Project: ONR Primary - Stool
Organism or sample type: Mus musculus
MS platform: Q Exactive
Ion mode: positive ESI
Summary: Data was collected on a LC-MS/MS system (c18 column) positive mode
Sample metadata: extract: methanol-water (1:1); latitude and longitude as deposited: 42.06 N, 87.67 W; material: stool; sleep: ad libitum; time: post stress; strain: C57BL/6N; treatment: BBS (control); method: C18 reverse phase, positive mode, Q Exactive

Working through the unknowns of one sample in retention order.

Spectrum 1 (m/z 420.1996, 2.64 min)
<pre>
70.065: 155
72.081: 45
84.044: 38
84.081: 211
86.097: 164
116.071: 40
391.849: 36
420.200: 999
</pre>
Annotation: By mass alone: 116.071 C5H10NO2+, 86.097 C5H12N+, 84.081 C5H10N+, 84.044 C4H6NO+, 72.081 C4H10N+, 70.065 C4H8N+. Possible markers: 86.097 (leucine or isoleucine immonium), 84.081 (lysine or pipecolate immonium), 84.044 (glutamate or glutamine fragment). Candidate ion formulas, none certain: C22H30NO7+ 0.19.

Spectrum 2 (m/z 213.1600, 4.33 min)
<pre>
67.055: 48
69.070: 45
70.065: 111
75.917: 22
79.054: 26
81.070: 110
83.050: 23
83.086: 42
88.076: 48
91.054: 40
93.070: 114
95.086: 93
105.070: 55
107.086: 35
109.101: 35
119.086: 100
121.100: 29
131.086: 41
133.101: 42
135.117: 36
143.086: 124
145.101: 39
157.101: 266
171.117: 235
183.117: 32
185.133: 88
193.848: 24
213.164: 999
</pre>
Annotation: By mass alone: 135.117 C10H15+, 133.101 C10H13+, 119.086 C9H11+, 109.101 C8H13+, 107.086 C8H11+, 105.070 C8H9+, 95.086 C7H11+, 93.070 C7H9+, 91.054 C7H7+, 88.076 C4H10NO+, 83.086 C6H11+, 83.050 C5H7O+, 81.070 C6H9+, 79.054 C6H7+, 70.065 C4H8N+, 69.070 C5H9+, 67.055 C5H7+. Possible markers: 91.054 (benzyl or tropylium), 70.065 (proline immonium).

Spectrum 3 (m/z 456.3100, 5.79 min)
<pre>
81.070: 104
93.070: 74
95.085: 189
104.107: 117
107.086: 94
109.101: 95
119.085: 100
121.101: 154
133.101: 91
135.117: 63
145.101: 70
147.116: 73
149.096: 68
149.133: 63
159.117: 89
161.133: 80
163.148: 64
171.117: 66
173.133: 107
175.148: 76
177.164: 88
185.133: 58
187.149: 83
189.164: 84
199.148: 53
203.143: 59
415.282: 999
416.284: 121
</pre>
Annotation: By mass alone: 173.133 C13H17+, 171.117 C13H15+, 163.148 C12H19+, 161.133 C12H17+, 159.117 C12H15+, 149.133 C11H17+, 149.096 C10H13O+, 147.116 C11H15+, 145.101 C11H13+, 135.117 C10H15+, 133.101 C10H13+, 121.101 C9H13+, 119.085 C9H11+, 109.101 C8H13+, 107.086 C8H11+, 104.107 C5H14NO+, 95.085 C7H11+, 93.070 C7H9+, 81.070 C6H9+. Candidate ion formulas, none certain: C21H47NO7P+ 0.15.
